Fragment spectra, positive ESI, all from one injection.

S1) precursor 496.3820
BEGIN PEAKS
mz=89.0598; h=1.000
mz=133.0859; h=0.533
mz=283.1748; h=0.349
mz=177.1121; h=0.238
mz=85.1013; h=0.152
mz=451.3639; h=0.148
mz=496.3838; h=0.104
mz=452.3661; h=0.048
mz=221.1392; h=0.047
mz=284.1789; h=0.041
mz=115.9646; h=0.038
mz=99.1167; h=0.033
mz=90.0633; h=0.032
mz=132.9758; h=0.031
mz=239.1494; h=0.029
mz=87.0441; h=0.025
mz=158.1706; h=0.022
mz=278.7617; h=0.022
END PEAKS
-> Likely formula C25H50O8 ([M+NH4]+, ion C25H54NO8+). Class: Carboxylic acids and derivatives. RT 158 s.
Candidates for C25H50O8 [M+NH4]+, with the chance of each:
  CCCCCCCCCCCCOCCOCCOCCOCCOCCOCCOC=O (in silico) (0.16)
  not listed (0.84)
Peak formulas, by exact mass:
  496.3838 C25H54NO8+ (precursor)
  451.3639 C24H51O7+
  283.1748 C12H27O7+
  221.1392 C10H21O5+
  177.1121 C8H17O4+
  133.0859 C6H13O3+
  89.0598 C4H9O2+
  85.1013 C6H13+

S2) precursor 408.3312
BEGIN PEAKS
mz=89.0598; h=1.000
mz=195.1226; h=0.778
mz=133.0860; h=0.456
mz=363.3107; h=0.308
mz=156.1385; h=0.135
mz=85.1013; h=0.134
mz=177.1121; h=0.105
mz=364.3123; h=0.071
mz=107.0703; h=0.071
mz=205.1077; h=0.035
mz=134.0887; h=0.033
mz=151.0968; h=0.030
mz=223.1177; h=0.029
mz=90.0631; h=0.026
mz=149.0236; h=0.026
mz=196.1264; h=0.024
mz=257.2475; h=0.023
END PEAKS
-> [M+NH4]+ of C21H42O6; a weak lead is 2-[2-[2-(2-dodecoxyethoxy)ethoxy]ethoxy]ethyl formate, CCCCCCCCCCCCOCCOCCOCCOCCOC=O or something close to it. Class: Carboxylic acids and derivatives. RT 160 s.
Candidates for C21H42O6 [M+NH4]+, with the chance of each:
  2-[2-[2-(2-dodecoxyethoxy)ethoxy]ethoxy]ethyl formate, CCCCCCCCCCCCOCCOCCOCCOCCOC=O (0.34)
  not listed (0.66)
Peak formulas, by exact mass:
  363.3107 C20H43O5+
  195.1226 C8H19O5+
  156.1385 C9H18NO+
  107.0703 C4H11O3+
  85.1013 C6H13+

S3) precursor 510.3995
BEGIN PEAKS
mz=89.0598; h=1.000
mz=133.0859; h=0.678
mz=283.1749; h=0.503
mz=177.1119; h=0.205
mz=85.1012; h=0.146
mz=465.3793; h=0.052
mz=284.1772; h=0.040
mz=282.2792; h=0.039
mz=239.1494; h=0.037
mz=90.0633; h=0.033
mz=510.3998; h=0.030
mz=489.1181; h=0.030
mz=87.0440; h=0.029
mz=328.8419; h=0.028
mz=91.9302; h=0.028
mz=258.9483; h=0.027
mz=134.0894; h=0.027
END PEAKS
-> Likely formula C26H52O8 ([M+NH4]+, ion C26H56NO8+). RT 161 s.
Peak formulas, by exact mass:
  510.3998 C26H56NO8+ (precursor)
  465.3793 C25H53O7+
  283.1749 C12H27O7+
  177.1119 C8H17O4+
  133.0859 C6H13O3+
  89.0598 C4H9O2+
  85.1012 C6H13+

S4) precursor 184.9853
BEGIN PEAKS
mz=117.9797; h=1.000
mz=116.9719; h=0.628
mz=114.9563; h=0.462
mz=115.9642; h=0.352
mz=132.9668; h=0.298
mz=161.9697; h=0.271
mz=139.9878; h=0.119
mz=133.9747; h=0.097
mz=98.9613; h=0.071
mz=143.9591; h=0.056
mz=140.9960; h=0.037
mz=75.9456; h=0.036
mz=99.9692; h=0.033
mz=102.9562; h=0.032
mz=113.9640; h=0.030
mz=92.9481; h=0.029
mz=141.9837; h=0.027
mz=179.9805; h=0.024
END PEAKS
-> Likely inorganic or metal-containing ion. RT 161 s.

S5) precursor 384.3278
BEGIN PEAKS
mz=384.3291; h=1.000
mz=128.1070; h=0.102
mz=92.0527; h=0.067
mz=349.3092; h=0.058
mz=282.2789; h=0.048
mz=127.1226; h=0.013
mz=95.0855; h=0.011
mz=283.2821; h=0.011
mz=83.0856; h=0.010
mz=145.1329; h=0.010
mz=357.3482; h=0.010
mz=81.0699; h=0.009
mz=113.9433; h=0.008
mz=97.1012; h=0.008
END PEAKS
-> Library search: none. Formula: undetermined. RT 161 s.

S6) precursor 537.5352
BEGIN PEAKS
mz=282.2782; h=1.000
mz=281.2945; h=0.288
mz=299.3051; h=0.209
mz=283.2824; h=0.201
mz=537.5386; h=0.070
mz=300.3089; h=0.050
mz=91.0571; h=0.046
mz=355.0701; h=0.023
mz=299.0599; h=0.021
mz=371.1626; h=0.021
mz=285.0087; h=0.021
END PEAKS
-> [M+H]+ of C34H68N2O2; a weak lead is N-[2-(hexadecanoylamino)ethyl]hexadecanamide, CCCCCCCCCCCCCCCC(=O)NCCNC(=O)CCCCCCCCCCCCCCC or something close to it. RT 162 s.
Candidates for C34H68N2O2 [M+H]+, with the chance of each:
  N-[2-(hexadecanoylamino)ethyl]hexadecanamide, CCCCCCCCCCCCCCCC(=O)NCCNC(=O)CCCCCCCCCCCCCCC (0.39)
  not listed (0.61)
Peak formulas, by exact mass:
  537.5386 C34H69N2O2+ (precursor)
  299.3051 C18H39N2O+
  282.2782 C18H36NO+
  281.2945 C18H37N2+

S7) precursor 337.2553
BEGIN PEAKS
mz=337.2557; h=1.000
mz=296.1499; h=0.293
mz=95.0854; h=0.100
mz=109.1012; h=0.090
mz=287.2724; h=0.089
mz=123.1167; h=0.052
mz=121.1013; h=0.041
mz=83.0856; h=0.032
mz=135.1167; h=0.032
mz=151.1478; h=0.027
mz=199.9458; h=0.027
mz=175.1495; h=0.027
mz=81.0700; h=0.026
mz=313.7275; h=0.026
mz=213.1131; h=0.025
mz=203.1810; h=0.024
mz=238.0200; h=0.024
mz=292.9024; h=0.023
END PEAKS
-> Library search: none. Formula: undetermined. RT 163 s.

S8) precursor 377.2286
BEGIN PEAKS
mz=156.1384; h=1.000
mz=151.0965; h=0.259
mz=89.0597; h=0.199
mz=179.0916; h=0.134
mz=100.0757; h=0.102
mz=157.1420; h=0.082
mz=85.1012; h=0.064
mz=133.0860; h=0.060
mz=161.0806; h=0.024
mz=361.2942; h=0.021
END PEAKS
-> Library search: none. Ranked ion formulas (unconfirmed): C17H33N2O7+, score 0.27. RT 163 s.

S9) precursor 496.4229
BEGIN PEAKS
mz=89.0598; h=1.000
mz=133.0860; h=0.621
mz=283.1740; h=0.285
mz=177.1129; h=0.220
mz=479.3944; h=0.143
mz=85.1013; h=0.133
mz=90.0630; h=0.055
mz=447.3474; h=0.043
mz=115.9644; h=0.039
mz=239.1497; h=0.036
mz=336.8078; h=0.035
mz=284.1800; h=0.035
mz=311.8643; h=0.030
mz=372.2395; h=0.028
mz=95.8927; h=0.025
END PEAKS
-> Likely formula C26H54O7 ([M+NH4]+, ion C26H58NO7+). RT 163 s.
Candidates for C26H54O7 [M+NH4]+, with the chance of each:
  3,6,9,12,15,18-Hexaoxadotriacontan-1-ol, CCCCCCCCCCCCCCOCCOCCOCCOCCOCCOCCO (0.30)
  CCCCCCCCCCCCC(C)OCCOCCOCCOCCOCCOCCO (in silico) (0.07)
  not listed (0.63)
Peak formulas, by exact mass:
  479.3944 C26H55O7+
  283.1740 C12H27O7+
  85.1013 C6H13+

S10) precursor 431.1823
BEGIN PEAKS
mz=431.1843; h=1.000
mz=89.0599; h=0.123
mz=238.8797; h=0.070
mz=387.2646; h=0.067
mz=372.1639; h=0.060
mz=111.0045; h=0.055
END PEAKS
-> Ion formula probably C25H28NaO5+. RT 163 s.

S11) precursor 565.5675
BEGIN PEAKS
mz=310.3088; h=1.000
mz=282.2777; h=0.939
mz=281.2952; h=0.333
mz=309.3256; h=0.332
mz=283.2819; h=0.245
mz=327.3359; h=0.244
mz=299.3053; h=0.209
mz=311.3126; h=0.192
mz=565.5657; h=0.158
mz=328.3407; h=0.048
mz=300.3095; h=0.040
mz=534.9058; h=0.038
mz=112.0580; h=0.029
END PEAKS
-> Ion formula C36H73N2O2+; adduct and structure open. RT 164 s.

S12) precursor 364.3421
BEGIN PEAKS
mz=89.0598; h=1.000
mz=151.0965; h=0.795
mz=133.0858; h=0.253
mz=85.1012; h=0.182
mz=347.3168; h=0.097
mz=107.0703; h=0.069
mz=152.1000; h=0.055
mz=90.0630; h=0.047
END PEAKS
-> [M+NH4]+ of C20H42O4; a weak lead is 2-[2-(2-tetradecoxyethoxy)ethoxy]ethanol, CCCCCCCCCCCCCCOCCOCCOCCO or something close to it. Class: Organooxygen compounds. RT 164 s.
Candidates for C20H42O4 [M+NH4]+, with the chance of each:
  2-[2-(2-tetradecoxyethoxy)ethoxy]ethanol, CCCCCCCCCCCCCCOCCOCCOCCO (0.38)
  not listed (0.62)
Peak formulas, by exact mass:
  347.3168 C20H43O4+
  151.0965 C6H15O4+
  107.0703 C4H11O3+
  85.1012 C6H13+

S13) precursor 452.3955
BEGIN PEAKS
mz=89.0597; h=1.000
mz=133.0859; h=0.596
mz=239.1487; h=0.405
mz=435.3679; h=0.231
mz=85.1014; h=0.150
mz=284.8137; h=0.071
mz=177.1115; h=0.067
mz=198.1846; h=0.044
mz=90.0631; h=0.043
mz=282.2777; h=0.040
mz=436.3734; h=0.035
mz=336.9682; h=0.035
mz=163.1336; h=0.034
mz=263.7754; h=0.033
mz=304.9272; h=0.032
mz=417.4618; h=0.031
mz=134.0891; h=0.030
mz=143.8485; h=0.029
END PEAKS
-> Likely CCCCCCCCCCCCCCOCCOCCOCCOCCOCCO or a close isomer (C24H50O6, [M+NH4]+). Class: Organooxygen compounds. RT 164 s.
Candidates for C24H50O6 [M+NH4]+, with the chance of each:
  CCCCCCCCCCCCCCOCCOCCOCCOCCOCCO (0.72)
  not listed (0.28)
Peak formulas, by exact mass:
  435.3679 C24H51O6+
  239.1487 C10H23O6+
  198.1846 C12H24NO+
  85.1014 C6H13+

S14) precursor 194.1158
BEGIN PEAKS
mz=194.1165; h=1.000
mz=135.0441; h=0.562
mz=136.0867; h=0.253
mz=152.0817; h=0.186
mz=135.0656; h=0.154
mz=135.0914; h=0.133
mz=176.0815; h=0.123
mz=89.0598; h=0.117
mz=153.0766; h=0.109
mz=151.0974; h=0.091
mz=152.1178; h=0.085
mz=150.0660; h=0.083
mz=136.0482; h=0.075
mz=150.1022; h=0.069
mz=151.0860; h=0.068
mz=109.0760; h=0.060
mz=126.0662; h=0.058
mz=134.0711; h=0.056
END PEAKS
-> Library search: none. Formula: undetermined. RT 165 s.

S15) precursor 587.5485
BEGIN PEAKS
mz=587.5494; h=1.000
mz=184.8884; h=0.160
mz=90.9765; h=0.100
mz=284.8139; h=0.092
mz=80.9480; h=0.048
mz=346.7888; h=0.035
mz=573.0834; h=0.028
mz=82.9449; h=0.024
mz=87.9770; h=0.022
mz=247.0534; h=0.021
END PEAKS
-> Ion formula C36H72N2NaO2+; adduct and structure open. Another ion of the same compound would help confirm this. RT 167 s.

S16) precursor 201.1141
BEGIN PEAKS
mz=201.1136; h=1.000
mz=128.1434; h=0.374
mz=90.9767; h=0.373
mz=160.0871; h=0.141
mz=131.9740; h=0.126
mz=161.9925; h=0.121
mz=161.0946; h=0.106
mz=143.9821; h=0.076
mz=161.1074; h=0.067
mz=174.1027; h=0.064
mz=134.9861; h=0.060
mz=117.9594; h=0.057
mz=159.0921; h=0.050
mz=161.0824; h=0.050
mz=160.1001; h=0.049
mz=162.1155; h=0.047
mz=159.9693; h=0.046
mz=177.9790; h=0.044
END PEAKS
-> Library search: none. Formula: undetermined. Mass differences fit HCN to 174.1027. RT 167 s.

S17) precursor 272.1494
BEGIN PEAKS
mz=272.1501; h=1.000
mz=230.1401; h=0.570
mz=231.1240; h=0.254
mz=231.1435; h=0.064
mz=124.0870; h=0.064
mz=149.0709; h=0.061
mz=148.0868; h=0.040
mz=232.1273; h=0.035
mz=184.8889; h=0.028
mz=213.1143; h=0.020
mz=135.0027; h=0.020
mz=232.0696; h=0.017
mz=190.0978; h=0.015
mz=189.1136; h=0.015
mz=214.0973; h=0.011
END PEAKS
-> Ion formula probably C14H18N5O+. Another ion of the same compound would help confirm this. RT 167 s.
Peak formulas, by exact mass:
  272.1501 C14H18N5O+ (precursor)
  231.1240 C12H15N4O+
  230.1401 C12H16N5+
  149.0709 C8H9N2O+
  148.0868 C8H10N3+
  124.0870 C6H10N3+

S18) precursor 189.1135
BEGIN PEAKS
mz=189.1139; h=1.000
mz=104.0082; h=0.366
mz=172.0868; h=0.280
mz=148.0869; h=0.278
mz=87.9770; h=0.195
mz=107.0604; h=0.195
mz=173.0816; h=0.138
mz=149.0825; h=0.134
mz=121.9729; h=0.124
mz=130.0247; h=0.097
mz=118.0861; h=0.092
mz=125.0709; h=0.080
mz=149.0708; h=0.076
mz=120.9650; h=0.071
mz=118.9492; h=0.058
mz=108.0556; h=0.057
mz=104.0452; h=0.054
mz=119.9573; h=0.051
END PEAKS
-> Ion formula C10H13N4+; adduct and structure open. May be an in-source fragment. RT 168 s.

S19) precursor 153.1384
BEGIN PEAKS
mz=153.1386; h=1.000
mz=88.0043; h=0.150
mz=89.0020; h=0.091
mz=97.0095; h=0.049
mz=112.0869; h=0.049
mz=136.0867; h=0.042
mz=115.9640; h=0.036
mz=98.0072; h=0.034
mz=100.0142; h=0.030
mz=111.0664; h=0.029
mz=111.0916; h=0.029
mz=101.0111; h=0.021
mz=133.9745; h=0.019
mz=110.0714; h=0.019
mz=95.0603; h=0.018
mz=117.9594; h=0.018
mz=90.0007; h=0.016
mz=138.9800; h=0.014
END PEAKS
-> Ion formula probably C9H17N2+. Another ion of the same compound would help confirm this. RT 168 s.

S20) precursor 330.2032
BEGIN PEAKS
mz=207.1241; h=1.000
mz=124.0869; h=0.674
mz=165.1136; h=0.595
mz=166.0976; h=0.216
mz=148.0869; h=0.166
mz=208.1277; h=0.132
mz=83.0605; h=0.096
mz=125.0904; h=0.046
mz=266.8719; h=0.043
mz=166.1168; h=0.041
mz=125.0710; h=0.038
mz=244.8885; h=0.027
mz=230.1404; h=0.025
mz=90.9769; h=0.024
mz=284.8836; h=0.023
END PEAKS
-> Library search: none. Formula: undetermined. RT 168 s.

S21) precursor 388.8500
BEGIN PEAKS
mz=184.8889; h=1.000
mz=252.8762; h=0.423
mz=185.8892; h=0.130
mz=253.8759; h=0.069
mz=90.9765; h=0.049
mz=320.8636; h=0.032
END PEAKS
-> Likely inorganic or metal-containing ion. RT 168 s.

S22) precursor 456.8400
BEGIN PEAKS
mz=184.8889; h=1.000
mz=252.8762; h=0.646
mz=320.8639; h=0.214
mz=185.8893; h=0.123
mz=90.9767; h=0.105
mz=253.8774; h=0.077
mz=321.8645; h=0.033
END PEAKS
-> Likely inorganic or metal-containing ion. RT 169 s.

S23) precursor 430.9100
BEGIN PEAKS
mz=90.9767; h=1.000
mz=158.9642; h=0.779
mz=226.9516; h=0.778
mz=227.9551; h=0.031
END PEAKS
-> Likely inorganic or metal-containing ion. RT 169 s.

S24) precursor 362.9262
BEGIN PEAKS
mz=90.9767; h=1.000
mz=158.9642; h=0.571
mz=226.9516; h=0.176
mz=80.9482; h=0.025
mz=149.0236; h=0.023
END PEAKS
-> Likely salt cluster ion: C5H5O10Na6+. RT 169 s.

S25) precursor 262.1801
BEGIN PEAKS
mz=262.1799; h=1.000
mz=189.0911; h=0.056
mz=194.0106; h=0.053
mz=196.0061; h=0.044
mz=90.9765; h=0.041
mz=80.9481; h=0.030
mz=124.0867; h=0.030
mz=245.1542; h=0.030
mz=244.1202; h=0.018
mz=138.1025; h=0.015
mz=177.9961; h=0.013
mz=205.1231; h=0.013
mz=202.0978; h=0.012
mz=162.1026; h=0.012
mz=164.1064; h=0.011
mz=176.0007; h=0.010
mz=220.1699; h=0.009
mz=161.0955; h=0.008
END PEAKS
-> Ion formula probably C16H24NO2+. RT 170 s.

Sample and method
Mass spectrometer: Q Exactive
Run type: blank
Title: ONR MouseStudy
Tags: Sleep Disruption
